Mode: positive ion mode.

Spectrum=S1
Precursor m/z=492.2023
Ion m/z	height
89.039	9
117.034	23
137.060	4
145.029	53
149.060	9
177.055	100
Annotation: Tentative composition C28H30NO7+. Estimated probability 0.83. Energy setting: 27.5.
Annotated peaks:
  89.039 = C7H5+
  117.034 = C8H5O+
  137.060 = C8H9O2+
  145.029 = C9H5O2+
  149.060 = C9H9O2+
  177.055 = C10H9O3+

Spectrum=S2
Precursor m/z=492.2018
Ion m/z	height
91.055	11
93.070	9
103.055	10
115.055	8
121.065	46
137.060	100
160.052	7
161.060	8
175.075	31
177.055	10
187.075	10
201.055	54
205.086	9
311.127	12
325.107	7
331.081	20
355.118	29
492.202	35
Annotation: Tentative composition C28H30NO7+. Estimated probability 0.83. Energy setting: 27.5.
Annotated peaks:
  91.055 = C7H7+
  93.070 = C7H9+
  103.055 = C8H7+
  115.055 = C9H7+
  121.065 = C8H9O+
  137.060 = C8H9O2+
  161.060 = C10H9O2+
  175.075 = C11H11O2+
  177.055 = C10H9O3+
  187.075 = C12H11O2+
  201.055 = C12H9O3+
  205.086 = C12H13O3+
  311.127 = C19H19O4+
  325.107 = C19H17O5+
  331.081 = C17H15O7+
  355.118 = C20H19O6+
  492.202 = C28H30NO7+ (precursor)

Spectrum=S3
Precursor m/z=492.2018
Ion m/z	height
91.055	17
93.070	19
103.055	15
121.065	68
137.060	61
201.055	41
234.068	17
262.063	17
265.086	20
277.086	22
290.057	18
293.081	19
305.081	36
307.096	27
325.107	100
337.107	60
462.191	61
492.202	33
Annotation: [M+H]+ of C28H29NO7; best candidate, uncertain: COc1cc(C2Oc3c(OC)cc(C=CC(=O)NCCc4ccc(O)cc4)cc3C2CO)ccc1O. Estimated probability 0.52. Energy setting: 27.5.
Annotated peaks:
  91.055 = C7H7+
  93.070 = C7H9+
  103.055 = C8H7+
  121.065 = C8H9O+
  137.060 = C8H9O2+
  201.055 = C12H9O3+
  234.068 = C16H10O2+•
  262.063 = C17H10O3+•
  265.086 = C17H13O3+
  277.086 = C18H13O3+
  290.057 = C18H10O4+•
  293.081 = C18H13O4+
  305.081 = C19H13O4+
  307.096 = C19H15O4+
  325.107 = C19H17O5+
  337.107 = C20H17O5+
  462.191 = C27H28NO6+
  492.202 = C28H30NO7+ (precursor)
Structure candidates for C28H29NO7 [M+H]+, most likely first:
  COc1cc(C2Oc3c(OC)cc(C=CC(=O)NCCc4ccc(O)cc4)cc3C2CO)ccc1O 0.52
  other 0.48

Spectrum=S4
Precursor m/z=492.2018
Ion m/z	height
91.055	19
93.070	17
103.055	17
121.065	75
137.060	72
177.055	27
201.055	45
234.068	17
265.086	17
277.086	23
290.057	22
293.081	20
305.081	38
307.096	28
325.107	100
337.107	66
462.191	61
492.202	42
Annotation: [M+H]+ of C28H29NO7; best candidate, uncertain: COc1cc(C2Oc3c(OC)cc(C=CC(=O)NCCc4ccc(O)cc4)cc3C2CO)ccc1O. Class: 2-arylbenzofuran flavonoids. Estimated probability 0.52. Energy setting: 27.5.
Annotated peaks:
  91.055 = C7H7+
  93.070 = C7H9+
  103.055 = C8H7+
  121.065 = C8H9O+
  137.060 = C8H9O2+
  177.055 = C10H9O3+
  201.055 = C12H9O3+
  234.068 = C16H10O2+•
  265.086 = C17H13O3+
  277.086 = C18H13O3+
  290.057 = C18H10O4+•
  293.081 = C18H13O4+
  305.081 = C19H13O4+
  307.096 = C19H15O4+
  325.107 = C19H17O5+
  337.107 = C20H17O5+
  462.191 = C27H28NO6+
  492.202 = C28H30NO7+ (precursor)
Structure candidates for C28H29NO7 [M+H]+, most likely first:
  COc1cc(C2Oc3c(OC)cc(C=CC(=O)NCCc4ccc(O)cc4)cc3C2CO)ccc1O 0.52
  other 0.48

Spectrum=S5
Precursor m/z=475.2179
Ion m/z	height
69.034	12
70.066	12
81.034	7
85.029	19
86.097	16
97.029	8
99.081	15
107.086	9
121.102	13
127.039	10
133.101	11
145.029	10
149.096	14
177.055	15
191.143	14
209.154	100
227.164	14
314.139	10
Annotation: Low-mass fragments fit 149.096 C10H13O+, 133.101 C10H13+, 127.039 C6H7O3+, 121.102 C9H13+, 107.086 C8H11+, 99.081 C6H11O+, 97.029 C5H5O2+, 86.097 C5H12N+, 85.029 C4H5O2+, 81.034 C5H5O+. Commonly read as 86.097 (leucine or isoleucine immonium), though other structures fit. Energy setting: 27.5.

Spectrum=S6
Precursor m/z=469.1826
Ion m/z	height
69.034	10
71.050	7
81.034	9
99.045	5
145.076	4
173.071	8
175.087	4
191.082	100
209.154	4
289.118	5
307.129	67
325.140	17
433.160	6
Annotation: Tentative composition C21H29N2O10+. Estimated probability 0.85. Energy setting: 27.5.
Annotated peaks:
  69.034 = C4H5O+
  71.050 = C4H7O+
  81.034 = C5H5O+
  99.045 = C5H7O2+
  145.076 = C9H9N2+
  173.071 = C10H9N2O+
  175.087 = C10H11N2O+
  191.082 = C10H11N2O2+
  209.154 = C13H21O2+
  289.118 = C15H17N2O4+
  307.129 = C15H19N2O5+
  325.140 = C15H21N2O6+
  433.160 = C21H25N2O8+

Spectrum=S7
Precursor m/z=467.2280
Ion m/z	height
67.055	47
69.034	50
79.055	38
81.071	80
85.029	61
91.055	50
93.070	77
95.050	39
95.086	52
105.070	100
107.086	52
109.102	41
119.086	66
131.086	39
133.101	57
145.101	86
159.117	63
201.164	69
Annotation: Low-mass fragments fit 159.117 C12H15+, 145.101 C11H13+, 133.101 C10H13+, 131.086 C10H11+, 119.086 C9H11+, 109.102 C8H13+, 107.086 C8H11+, 105.070 C8H9+, 95.086 C7H11+, 95.050 C6H7O+, 93.070 C7H9+, 91.055 C7H7+, 85.029 C4H5O2+, 81.071 C6H9+. Commonly read as 91.055 (benzyl or tropylium), though other structures fit. Energy setting: 27.5.

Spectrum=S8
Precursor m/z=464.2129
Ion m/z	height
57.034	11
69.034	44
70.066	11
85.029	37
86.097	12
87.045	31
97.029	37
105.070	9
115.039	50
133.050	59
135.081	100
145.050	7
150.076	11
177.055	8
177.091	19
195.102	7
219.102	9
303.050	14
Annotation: Tentatively COc1ccc(CCOC2OC(COC3OC(CO)C(O)C3O)C(O)C(O)C2O)cc1 or a related isomer (C20H30O11, [M+NH4]+). Estimated probability 0.51. Energy setting: 27.5.
Annotated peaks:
  57.034 = C3H5O+
  69.034 = C4H5O+
  85.029 = C4H5O2+
  87.045 = C4H7O2+
  97.029 = C5H5O2+
  105.070 = C8H9+
  115.039 = C5H7O3+
  133.050 = C5H9O4+
  135.081 = C9H11O+
  145.050 = C6H9O4+
  150.076 = C5H12NO4+
  177.055 = C10H9O3+
  177.091 = C11H13O2+
  195.102 = C11H15O3+
  219.102 = C13H15O3+
Structure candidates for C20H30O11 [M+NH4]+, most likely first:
  COc1ccc(CCOC2OC(COC3OC(CO)C(O)C3O)C(O)C(O)C2O)cc1 0.36
  COc1ccc(CCOC2OC(COC3OCC(O)C(O)C3O)C(O)C(O)C2O)cc1 0.04
  other 0.60

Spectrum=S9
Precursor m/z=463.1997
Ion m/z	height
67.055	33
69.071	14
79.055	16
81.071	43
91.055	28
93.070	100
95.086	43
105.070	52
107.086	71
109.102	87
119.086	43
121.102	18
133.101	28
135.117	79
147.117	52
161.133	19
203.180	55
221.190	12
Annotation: Formula candidates: C21H35O9S+, score 0.77. If C21H35O9S+: fragments: 221.190 C15H25O+, 203.180 C15H23+, 161.133 C12H17+, 147.117 C11H15+, 135.117 C10H15+, 133.101 C10H13+, 121.102 C9H13+, 119.086 C9H11+, 109.102 C8H13+, 107.086 C8H11+, 105.070 C8H9+, 95.086 C7H11+, 93.070 C7H9+, 91.055 C7H7+, 81.071 C6H9+, 79.055 C6H7+, 69.071 C5H9+, 67.055 C5H7+. Energy setting: 27.5.

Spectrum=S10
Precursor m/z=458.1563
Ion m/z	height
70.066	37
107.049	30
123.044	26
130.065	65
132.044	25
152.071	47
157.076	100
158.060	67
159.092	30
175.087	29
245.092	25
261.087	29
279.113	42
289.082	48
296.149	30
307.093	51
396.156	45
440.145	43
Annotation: Formula candidates: C22H24N3O8+, score 0.87. If right, neutral C22H23N3O8, [M+H]+. If C22H24N3O8+: fragment formulas: 440.145 C22H22N3O7+, 396.156 C21H22N3O5+, 307.093 C14H15N2O6+, 289.082 C14H13N2O5+, 279.113 C17H15N2O2+, 261.087 C13H13N2O4+, 245.092 C13H13N2O3+, 175.087 C10H11N2O+, 159.092 C10H11N2+, 158.060 C10H8NO+, 157.076 C10H9N2+, 152.071 C8H10NO2+, 132.044 C8H6NO+, 130.065 C9H8N+, 123.044 C7H7O2+, 107.049 C7H7O+, 70.066 C4H8N+. Energy setting: 27.5.

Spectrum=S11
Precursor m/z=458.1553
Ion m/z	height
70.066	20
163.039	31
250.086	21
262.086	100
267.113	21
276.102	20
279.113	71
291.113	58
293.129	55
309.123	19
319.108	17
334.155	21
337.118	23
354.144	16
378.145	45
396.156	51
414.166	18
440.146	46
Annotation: Formula candidates: C22H24N3O8+, score 0.48. Neutral losses: H2O to 440.146, CO2 to 414.166. Energy setting: 27.5.

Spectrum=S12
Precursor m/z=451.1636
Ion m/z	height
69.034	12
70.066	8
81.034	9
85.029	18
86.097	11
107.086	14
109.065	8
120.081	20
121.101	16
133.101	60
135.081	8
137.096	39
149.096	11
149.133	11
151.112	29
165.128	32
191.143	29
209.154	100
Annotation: Formula candidates: C21H28N2O7P+, score 0.13. Low-mass fragments fit 165.128 C11H17O+, 151.112 C10H15O+, 149.133 C11H17+, 149.096 C10H13O+, 137.096 C9H13O+, 135.081 C9H11O+, 133.101 C10H13+, 121.101 C9H13+, 120.081 C8H10N+, 109.065 C7H9O+, 107.086 C8H11+, 86.097 C5H12N+, 85.029 C4H5O2+. Commonly read as 120.081 (phenylalanine immonium), though other structures fit. Energy setting: 27.5.

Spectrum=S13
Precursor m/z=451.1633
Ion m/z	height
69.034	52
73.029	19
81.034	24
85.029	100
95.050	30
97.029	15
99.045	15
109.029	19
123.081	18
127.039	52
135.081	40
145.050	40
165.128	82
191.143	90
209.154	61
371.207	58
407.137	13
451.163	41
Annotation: Tentative composition C19H31O10S+. Estimated probability 0.78. Energy setting: 27.5.
Annotated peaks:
  69.034 = C4H5O+
  73.029 = C3H5O2+
  81.034 = C5H5O+
  85.029 = C4H5O2+
  95.050 = C6H7O+
  97.029 = C5H5O2+
  99.045 = C5H7O2+
  109.029 = C6H5O2+
  123.081 = C8H11O+
  127.039 = C6H7O3+
  135.081 = C9H11O+
  145.050 = C6H9O4+
  165.128 = C11H17O+
  191.143 = C13H19O+
  209.154 = C13H21O2+
  371.207 = C19H31O7+
  407.137 = C17H27O9S+
  451.163 = C19H31O10S+ (precursor)

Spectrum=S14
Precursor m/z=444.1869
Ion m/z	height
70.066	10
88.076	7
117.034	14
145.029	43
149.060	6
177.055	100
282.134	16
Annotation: C20H30NO10+; most likely C20H29NO10 as [M+H]+. No structure assigned. Estimated probability 0.85. Energy setting: 27.5.
Annotated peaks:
  70.066 = C4H8N+
  88.076 = C4H10NO+
  117.034 = C8H5O+
  145.029 = C9H5O2+
  149.060 = C9H9O2+
  177.055 = C10H9O3+
  282.134 = C14H20NO5+

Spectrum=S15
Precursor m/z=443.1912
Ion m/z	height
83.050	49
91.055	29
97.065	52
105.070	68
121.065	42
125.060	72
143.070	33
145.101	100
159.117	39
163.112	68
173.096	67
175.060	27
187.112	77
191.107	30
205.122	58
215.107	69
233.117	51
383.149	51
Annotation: Low-mass fragments fit 163.112 C11H15O+, 159.117 C12H15+, 145.101 C11H13+, 143.070 C7H11O3+, 125.060 C7H9O2+, 121.065 C8H9O+, 105.070 C8H9+, 97.065 C6H9O+, 91.055 C7H7+, 83.050 C5H7O+. Commonly read as 91.055 (benzyl or tropylium), though other structures fit. Energy setting: 27.5.

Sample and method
Study organism: Bassia scoparia
MS platform: Q Exactive
Study: Reference metabolome of Bassia scoparia, several tissues, redundant spectra removed
